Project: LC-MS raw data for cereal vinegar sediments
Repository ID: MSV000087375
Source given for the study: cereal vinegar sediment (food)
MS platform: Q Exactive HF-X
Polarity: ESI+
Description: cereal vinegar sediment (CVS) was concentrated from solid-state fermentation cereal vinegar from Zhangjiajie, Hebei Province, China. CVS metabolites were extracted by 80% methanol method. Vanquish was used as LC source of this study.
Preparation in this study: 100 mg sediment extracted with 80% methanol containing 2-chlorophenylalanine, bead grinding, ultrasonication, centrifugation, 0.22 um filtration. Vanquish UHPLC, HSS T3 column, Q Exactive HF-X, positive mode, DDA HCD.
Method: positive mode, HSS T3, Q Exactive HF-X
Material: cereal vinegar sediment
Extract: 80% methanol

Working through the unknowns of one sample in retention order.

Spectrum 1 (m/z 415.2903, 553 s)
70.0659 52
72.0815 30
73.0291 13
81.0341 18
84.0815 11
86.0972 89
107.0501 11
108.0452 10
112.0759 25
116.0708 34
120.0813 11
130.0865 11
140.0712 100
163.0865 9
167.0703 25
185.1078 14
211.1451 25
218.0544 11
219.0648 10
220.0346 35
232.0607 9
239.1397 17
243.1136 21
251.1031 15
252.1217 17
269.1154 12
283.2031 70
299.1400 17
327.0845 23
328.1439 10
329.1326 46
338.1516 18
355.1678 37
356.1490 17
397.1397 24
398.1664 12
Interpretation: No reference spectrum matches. Formula: undetermined. Small ions: 140.0712 C7H10NO2+, 130.0865 C6H12NO2+, 120.0813 C8H10N+, 116.0708 C5H10NO2+, 112.0759 C6H10NO+, 108.0452 C6H6NO+, 107.0501 C7H7O+, 86.0972 C5H12N+, 84.0815 C5H10N+, 81.0341 C5H5O+, 73.0291 C3H5O2+, 72.0815 C4H10N+, 70.0659 C4H8N+. Commonly read as 86.0972 (leucine or isoleucine immonium), 70.0659 (proline immonium), though other structures fit.

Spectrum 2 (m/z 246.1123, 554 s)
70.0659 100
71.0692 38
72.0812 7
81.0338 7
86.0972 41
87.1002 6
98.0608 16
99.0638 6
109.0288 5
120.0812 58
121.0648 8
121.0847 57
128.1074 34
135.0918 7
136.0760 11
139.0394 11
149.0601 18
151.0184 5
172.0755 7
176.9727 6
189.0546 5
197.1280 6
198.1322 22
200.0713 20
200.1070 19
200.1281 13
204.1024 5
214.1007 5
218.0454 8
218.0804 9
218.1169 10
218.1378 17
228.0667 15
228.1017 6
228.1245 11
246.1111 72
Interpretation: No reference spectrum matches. Formula: undetermined. Losses from the precursor: CH2O2 to 200.1070, C2H6O to 200.0713. Small ions: 139.0394 C7H7O3+, 136.0760 C8H10NO+, 135.0918 C8H11N2+, 128.1074 C7H14NO+, 120.0812 C8H10N+, 98.0608 C5H8NO+, 86.0972 C5H12N+, 81.0338 C5H5O+, 72.0812 C4H10N+, 70.0659 C4H8N+. Commonly read as 120.0812 (phenylalanine immonium), 86.0972 (leucine or isoleucine immonium), 70.0659 (proline immonium), though other structures fit.

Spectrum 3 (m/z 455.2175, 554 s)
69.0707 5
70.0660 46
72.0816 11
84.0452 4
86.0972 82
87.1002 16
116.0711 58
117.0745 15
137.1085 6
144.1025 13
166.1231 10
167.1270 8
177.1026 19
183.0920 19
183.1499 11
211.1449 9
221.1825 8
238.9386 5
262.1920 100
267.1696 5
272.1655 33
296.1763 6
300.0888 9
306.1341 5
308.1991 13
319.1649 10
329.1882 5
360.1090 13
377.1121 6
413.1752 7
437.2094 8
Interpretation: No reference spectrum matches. Formula: undetermined. Small ions: 166.1231 C10H16NO+, 144.1025 C7H14NO2+, 137.1085 C8H13N2+, 116.0711 C5H10NO2+, 86.0972 C5H12N+, 72.0816 C4H10N+, 70.0660 C4H8N+, 69.0707 C5H9+. Commonly read as 86.0972 (leucine or isoleucine immonium), 70.0660 (proline immonium), though other structures fit.

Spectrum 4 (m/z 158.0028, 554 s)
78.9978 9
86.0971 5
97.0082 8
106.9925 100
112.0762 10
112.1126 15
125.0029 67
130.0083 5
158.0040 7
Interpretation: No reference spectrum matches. Formula: undetermined.

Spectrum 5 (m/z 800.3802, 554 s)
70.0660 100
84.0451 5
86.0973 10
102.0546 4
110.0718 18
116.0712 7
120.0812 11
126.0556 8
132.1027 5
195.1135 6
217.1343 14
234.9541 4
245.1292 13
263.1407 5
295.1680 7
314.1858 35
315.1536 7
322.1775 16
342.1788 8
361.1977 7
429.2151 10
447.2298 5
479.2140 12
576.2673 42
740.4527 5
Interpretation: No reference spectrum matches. Formula: undetermined. Small ions: 126.0556 C6H8NO2+, 120.0812 C8H10N+, 116.0712 C5H10NO2+, 110.0718 C5H8N3+, 86.0973 C5H12N+, 70.0660 C4H8N+. Commonly read as 110.0718 (histidine immonium), 70.0660 (proline immonium), though other structures fit.

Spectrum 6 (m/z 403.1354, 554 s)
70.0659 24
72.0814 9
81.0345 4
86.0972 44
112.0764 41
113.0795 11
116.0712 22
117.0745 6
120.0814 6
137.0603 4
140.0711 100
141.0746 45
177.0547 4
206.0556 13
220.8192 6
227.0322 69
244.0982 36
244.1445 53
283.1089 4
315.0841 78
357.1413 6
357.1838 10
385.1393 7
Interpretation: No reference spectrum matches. Formula: undetermined. Small ions: 140.0711 C7H10NO2+, 120.0814 C8H10N+, 116.0712 C5H10NO2+, 112.0764 C6H10NO+, 86.0972 C5H12N+, 72.0814 C4H10N+, 70.0659 C4H8N+. Commonly read as 86.0972 (leucine or isoleucine immonium), 70.0659 (proline immonium), though other structures fit.

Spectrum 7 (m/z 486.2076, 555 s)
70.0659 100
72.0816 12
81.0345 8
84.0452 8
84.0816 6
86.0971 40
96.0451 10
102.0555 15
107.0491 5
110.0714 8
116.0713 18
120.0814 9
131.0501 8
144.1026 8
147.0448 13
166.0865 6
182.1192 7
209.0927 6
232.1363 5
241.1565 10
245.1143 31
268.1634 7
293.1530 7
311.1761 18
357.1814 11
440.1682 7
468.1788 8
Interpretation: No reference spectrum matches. Formula candidates: C21H32N3O10+ (93% of fragment height). Small ions: 144.1026 C7H14NO2+, 120.0814 C8H10N+, 116.0713 C5H10NO2+, 110.0714 C5H8N3+, 102.0555 C4H8NO2+, 96.0451 C5H6NO+, 86.0971 C5H12N+, 84.0816 C5H10N+, 84.0452 C4H6NO+, 81.0345 C5H5O+, 72.0816 C4H10N+, 70.0659 C4H8N+. Commonly read as 86.0971 (leucine or isoleucine immonium), 70.0659 (proline immonium), though other structures fit.

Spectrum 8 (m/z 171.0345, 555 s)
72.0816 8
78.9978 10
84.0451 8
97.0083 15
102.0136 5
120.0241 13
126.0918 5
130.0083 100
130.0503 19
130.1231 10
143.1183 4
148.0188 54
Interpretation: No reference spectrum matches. Formula: undetermined. Small ions: 84.0451 C4H6NO+.

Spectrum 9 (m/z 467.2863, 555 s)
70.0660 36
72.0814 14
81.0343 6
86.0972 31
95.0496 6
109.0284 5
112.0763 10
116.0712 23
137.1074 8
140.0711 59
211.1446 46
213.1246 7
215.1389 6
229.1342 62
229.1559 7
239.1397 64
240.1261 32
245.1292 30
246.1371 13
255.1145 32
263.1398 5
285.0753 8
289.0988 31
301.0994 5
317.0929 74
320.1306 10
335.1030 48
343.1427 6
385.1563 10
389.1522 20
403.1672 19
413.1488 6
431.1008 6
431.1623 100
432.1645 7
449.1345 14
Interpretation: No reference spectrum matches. Formula: undetermined. Small ions: 140.0711 C7H10NO2+, 137.1074 C8H13N2+, 116.0712 C5H10NO2+, 112.0763 C6H10NO+, 95.0496 C6H7O+, 86.0972 C5H12N+, 81.0343 C5H5O+, 72.0814 C4H10N+, 70.0660 C4H8N+. Commonly read as 86.0972 (leucine or isoleucine immonium), 70.0660 (proline immonium), though other structures fit.

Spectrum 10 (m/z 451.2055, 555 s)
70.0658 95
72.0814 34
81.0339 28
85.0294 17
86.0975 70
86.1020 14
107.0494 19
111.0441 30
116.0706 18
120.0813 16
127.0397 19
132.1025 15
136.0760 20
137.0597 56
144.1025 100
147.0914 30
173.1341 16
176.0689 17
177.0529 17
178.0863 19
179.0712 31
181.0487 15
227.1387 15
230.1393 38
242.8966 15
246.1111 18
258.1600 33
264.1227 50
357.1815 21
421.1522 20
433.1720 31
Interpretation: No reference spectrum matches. Formula: undetermined. Small ions: 144.1025 C7H14NO2+, 136.0760 C8H10NO+, 132.1025 C6H14NO2+, 127.0397 C6H7O3+, 120.0813 C8H10N+, 116.0706 C5H10NO2+, 111.0441 C6H7O2+, 107.0494 C7H7O+, 85.0294 C4H5O2+, 81.0339 C5H5O+, 72.0814 C4H10N+, 70.0658 C4H8N+. Commonly read as 136.0760 (tyrosine immonium), 120.0813 (phenylalanine immonium), 70.0658 (proline immonium), though other structures fit.

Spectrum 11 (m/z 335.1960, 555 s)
69.0704 3 C5H9+
70.0659 25 C4H8N+
81.0339 4 C5H5O+
86.0968 3 C5H12N+
96.0451 7 C5H6NO+
97.0655 12 C6H9O+
98.9847 2
109.0290 2 C6H5O2+
116.0708 4 C5H10NO2+
120.0810 3 C8H10N+
121.0653 2 C8H9O+
142.0867 27 C7H12NO2+
144.1025 48 C7H14NO2+
166.1233 29 C10H16NO+
194.1182 7 C11H16NO2+
222.0764 2 C11H12NO4+
240.1602 9 C13H22NO3+ (C5H5NO lost)
245.0997 2
289.0971 3
289.1556 3 C16H21N2O3+ (C2H6O lost)
293.1515 2 C15H21N2O4+ (C3H6 lost)
318.2422 2
335.1986 100 precursor
Interpretation: Best ion formula, uncertain: C18H27N2O4+. Another ion of the same compound would help confirm this.

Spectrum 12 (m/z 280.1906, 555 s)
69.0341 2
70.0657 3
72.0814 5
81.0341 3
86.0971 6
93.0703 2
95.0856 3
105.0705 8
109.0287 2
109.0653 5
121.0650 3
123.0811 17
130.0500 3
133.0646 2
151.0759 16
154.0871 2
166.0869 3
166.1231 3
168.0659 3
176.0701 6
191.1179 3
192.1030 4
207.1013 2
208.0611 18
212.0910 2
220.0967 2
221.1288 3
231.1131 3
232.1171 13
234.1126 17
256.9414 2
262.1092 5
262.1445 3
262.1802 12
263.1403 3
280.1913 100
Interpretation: The ion is C16H26NO3+.

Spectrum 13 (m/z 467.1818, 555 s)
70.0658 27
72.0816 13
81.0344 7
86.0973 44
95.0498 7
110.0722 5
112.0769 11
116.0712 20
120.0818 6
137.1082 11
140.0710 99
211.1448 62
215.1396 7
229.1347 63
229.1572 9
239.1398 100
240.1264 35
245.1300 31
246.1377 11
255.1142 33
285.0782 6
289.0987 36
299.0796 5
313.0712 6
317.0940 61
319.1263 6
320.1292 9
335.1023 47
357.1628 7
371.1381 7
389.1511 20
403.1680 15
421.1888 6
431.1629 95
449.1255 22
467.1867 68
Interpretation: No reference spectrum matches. Formula candidates: C25H27N2O7+ (94% of fragment height). Losses from the precursor: 2 H2O to 431.1629, CH2O2 + H2O to 403.1680. Small ions: 140.0710 C7H10NO2+, 137.1082 C8H13N2+, 120.0818 C8H10N+, 116.0712 C5H10NO2+, 95.0498 C6H7O+, 86.0973 C5H12N+, 81.0344 C5H5O+, 72.0816 C4H10N+, 70.0658 C4H8N+. Commonly read as 86.0973 (leucine or isoleucine immonium), 70.0658 (proline immonium), though other structures fit.

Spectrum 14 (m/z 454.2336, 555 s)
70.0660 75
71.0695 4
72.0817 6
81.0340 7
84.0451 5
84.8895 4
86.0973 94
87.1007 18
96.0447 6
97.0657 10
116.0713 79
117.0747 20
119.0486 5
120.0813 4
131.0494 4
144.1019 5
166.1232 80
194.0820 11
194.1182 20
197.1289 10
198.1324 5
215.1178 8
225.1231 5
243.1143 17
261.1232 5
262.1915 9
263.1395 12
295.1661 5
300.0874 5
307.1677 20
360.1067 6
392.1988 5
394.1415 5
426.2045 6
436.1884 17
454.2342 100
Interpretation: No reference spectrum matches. Formula candidates: C25H32N3O5+ (77% of fragment height). If right, neutral C25H31N3O5, [M+H]+. Assuming C25H32N3O5+: fragments: 426.2045 C23H28N3O5+, 392.1988 C23H26N3O3+, 307.1677 C16H23N2O4+, 300.0874 C16H14NO5+, 295.1661 C15H23N2O4+, 263.1395 C14H19N2O3+, 243.1143 C14H15N2O2+, 197.1289 C10H17N2O2+, 194.1182 C11H16NO2+, 194.0820 C10H12NO3+, 166.1232 C10H16NO+, 144.1019 C7H14NO2+, 131.0494 C9H7O+, 120.0813 C8H10N+, 116.0713 C5H10NO2+, 97.0657 C6H9O+, 96.0447 C5H6NO+, 86.0973 C5H12N+, 84.0451 C4H6NO+, 81.0340 C5H5O+, 72.0817 C4H10N+, 70.0660 C4H8N+.

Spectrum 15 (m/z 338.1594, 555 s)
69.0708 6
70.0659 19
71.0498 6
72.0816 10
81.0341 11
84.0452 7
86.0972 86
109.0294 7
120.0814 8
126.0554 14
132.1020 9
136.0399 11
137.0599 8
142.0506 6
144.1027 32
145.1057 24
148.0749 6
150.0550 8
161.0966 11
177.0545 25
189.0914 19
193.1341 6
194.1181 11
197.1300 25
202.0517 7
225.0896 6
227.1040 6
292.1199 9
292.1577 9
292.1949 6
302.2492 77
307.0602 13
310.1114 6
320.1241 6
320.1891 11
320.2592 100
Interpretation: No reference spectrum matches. Formula: undetermined. Small ions: 144.1027 C7H14NO2+, 142.0506 C6H8NO3+, 126.0554 C6H8NO2+, 120.0814 C8H10N+, 109.0294 C6H5O2+, 86.0972 C5H12N+, 84.0452 C4H6NO+, 81.0341 C5H5O+, 72.0816 C4H10N+, 71.0498 C4H7O+, 70.0659 C4H8N+, 69.0708 C5H9+. Commonly read as 86.0972 (leucine or isoleucine immonium), 70.0659 (proline immonium), though other structures fit.
